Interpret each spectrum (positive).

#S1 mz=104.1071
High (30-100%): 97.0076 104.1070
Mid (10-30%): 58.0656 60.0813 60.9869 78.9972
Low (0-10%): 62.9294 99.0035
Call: Ion formula C5H14NO+; adduct and structure open. RT 93 s.

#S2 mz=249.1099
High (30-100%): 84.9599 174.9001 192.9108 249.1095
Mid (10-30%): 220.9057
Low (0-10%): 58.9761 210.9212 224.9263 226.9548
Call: Reads as inorganic or metal-containing ion. RT 116 s.

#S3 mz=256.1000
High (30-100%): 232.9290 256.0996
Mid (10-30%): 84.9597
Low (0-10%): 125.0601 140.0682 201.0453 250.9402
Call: Best ion formula, uncertain: C12H18NO3S+. Another ion of the same compound would help confirm this. RT 101 s.

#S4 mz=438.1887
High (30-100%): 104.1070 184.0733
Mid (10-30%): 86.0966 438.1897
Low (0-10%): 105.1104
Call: By mass alone: 104.1070 C5H14NO+, 86.0966 C5H12N+. Ranked ion formulas (unconfirmed): C18H33NO9P+ (score 0.37, explains 83%); C23H29NNaO6+ (score 0.22, explains 83%). RT 88 s.

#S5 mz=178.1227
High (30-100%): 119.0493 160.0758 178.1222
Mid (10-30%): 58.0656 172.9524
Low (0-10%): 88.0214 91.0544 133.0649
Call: Ion formula C11H16NO+; adduct and structure open. A better scan would help confirm this. RT 119 s.

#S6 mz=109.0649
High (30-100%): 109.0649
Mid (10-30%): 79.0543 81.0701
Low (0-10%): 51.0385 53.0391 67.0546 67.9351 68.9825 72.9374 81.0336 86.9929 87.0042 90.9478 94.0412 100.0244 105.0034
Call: Ion C7H9O+, likely [M+H]+ of C7H8O; structure open. RT 115 s.
Assigned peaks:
  m/z 53.0391 C4H5+ loss of C3H4O
  m/z 67.0546 C5H7+ loss of C2H2O
  m/z 79.0543 C6H7+ loss of CH2O
  m/z 81.0336 C5H5O+ loss of C2H4
  m/z 81.0701 C6H9+ loss of CO
  m/z 94.0412 C6H6O+•
  m/z 109.0649 C7H9O+ precursor

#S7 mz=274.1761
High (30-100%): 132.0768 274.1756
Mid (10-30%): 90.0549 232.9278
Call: By mass alone: 90.0549 C3H8NO2+. Ranked ion formulas (unconfirmed): C12H24N3O4+ (score 0.47, explains 58%). RT 128 s.

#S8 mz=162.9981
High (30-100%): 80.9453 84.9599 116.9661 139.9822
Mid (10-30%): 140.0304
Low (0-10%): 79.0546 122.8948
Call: Reads as inorganic or metal-containing ion. RT 88 s.

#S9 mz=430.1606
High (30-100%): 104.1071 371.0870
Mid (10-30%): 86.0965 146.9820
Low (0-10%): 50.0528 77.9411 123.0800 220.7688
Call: Mass differences fit C3H9N to 371.0870. Ranked ion formulas (unconfirmed): C21H24N3O7+ (score 0.57, explains 70%). Top candidate: [M+H]+ of C21H23N3O7. Assuming C21H24N3O7+: fragment formulas: 371.0870 C18H15N2O7+, 123.0800 C8H11O+, 104.1071 C5H14NO+, 86.0965 C5H12N+. RT 128 s.

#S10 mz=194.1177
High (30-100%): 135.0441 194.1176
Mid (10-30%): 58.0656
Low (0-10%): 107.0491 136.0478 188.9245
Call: Tentatively (4-carboxyphenyl)methyl-trimethylazanium, C[N+](C)(C)Cc1ccc(C(=O)O)cc1 (C11H16NO2, [M]+). RT 99 s.
Assigned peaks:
  m/z 58.0656 C3H8N+
  m/z 107.0491 C7H7O+ loss of C4H9NO
  m/z 135.0441 C8H7O2+ loss of C3H9N
  m/z 194.1176 C11H16NO2+ precursor
Structure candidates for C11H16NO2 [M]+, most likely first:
  (4-carboxyphenyl)methyl-trimethylazanium, C[N+](C)(C)Cc1ccc(C(=O)O)cc1: 0.58
  (3-carboxyphenyl)methyl-trimethylazanium, C[N+](C)(C)Cc1cccc(C(=O)O)c1: 0.06
  other: 0.36

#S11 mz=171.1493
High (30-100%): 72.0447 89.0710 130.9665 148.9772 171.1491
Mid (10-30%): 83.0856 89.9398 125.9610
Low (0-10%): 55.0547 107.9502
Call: Tentatively 3-Cyclohexyl-1,1-dimethylurea, CN(C)C(=O)NC1CCCCC1 (C9H18N2O, [M+H]+). RT 113 s.
Assigned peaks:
  m/z 55.0547 C4H7+
  m/z 72.0447 C3H6NO+ loss of C6H13N
  m/z 83.0856 C6H11+ loss of C3H8N2O
  m/z 89.0710 C3H9N2O+ loss of C6H10
  m/z 171.1491 C9H19N2O+ precursor
Structure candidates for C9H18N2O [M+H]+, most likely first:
  3-Cyclohexyl-1,1-dimethylurea, CN(C)C(=O)NC1CCCCC1: 0.60
  other: 0.40

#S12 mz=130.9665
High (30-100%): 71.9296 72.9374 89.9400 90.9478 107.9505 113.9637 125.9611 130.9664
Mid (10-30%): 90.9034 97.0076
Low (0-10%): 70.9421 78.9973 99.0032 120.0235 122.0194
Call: Reads as inorganic or metal-containing ion. RT 100 s.

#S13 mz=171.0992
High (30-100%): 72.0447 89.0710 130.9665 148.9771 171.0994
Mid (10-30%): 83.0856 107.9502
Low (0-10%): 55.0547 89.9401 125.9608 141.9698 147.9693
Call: No confident match or formula. RT 96 s.

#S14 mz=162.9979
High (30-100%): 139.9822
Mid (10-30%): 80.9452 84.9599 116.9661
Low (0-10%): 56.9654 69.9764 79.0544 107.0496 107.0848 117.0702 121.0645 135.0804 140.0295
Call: Reads as inorganic or metal-containing ion. RT 121 s.

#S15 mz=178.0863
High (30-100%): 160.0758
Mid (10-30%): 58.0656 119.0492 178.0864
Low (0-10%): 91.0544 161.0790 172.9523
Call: [M+H]+ of C10H11NO2, probably 5-Hydroxytryptophol, OCCc1c[nH]c2ccc(O)cc12. RT 109 s.
Assigned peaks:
  m/z 58.0656 C3H8N+
  m/z 91.0544 C7H7+ loss of C3H5NO2
  m/z 119.0492 C8H7O+ loss of C2H5NO
  m/z 160.0758 C10H10NO+ loss of H2O
  m/z 178.0864 C10H12NO2+ precursor
Structure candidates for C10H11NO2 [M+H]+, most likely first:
  5-Hydroxytryptophol, OCCc1c[nH]c2ccc(O)cc12: 0.74
  other: 0.26

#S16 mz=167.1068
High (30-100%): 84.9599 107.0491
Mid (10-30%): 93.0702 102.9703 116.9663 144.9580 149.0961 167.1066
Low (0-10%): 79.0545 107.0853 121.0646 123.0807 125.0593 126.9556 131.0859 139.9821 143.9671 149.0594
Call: Ion formula C10H15O2+; adduct and structure open. Some main peaks are unassigned, so the spectrum may be mixed. RT 124 s.

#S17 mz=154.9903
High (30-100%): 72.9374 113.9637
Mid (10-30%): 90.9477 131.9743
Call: Reads as inorganic or metal-containing ion. RT 105 s.

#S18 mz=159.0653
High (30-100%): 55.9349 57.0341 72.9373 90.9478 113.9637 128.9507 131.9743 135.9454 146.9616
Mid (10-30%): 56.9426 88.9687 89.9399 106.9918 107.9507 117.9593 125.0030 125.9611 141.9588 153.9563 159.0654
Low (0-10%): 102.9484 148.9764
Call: Best ion formula, uncertain: C7H11O4+. A better scan would help confirm this. Some main peaks are unassigned, so the spectrum may be mixed. RT 85 s.

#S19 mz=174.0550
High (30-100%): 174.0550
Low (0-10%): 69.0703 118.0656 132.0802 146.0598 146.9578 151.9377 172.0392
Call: Ion formula C10H8NO2+; adduct and structure open. RT 115 s.

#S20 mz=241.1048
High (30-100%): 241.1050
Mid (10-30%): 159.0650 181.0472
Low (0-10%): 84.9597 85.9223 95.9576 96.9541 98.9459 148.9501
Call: Best ion formula, uncertain: C10H18NaO5+. A better scan would help confirm this. RT 86 s.

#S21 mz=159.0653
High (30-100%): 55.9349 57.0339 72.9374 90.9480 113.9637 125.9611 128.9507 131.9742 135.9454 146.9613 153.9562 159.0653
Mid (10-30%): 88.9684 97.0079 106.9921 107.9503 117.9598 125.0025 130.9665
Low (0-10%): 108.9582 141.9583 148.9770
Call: Best ion formula, uncertain: C7H11O4+. A better scan would help confirm this. Some main peaks are unassigned, so the spectrum may be mixed. RT 115 s.

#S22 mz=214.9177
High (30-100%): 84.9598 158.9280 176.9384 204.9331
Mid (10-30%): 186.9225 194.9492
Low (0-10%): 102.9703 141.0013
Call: Reads as inorganic or metal-containing ion. RT 104 s.

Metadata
Organism: Mus musculus
MS platform: Q Exactive
Preparation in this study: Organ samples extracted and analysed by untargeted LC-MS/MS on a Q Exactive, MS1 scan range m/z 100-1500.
Run details: sex: female; material: heart
Dataset: ABX 3D Mouse Plates 22-28
Repository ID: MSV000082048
